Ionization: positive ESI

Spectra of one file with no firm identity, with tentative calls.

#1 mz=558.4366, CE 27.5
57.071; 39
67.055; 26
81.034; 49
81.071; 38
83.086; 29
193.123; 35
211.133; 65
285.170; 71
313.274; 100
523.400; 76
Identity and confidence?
Tentative composition C31H60NO7+.
Annotated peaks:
  57.071 C4H9+
  67.055 C5H7+
  81.034 C5H5O+
  81.071 C6H9+
  83.086 C6H11+
  193.123 C12H17O2+
  211.133 C12H19O3+
  285.170 C15H25O5+
  313.274 C19H37O3+
  523.400 C31H55O6+ (H2O + NH3 lost)

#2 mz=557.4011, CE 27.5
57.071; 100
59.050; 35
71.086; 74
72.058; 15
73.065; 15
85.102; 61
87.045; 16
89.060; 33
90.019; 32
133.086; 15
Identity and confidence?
Small ions: 133.086 C6H13O3+, 89.060 C4H9O2+, 87.045 C4H7O2+, 85.102 C6H13+, 73.065 C4H9O+.

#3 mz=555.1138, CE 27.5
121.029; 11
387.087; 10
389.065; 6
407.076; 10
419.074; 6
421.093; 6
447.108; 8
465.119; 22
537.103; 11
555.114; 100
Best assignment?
Losses from the precursor: H2O to 537.103. Formula candidates: C19H29N2O13P2+ (score 0.11, explains 100%).
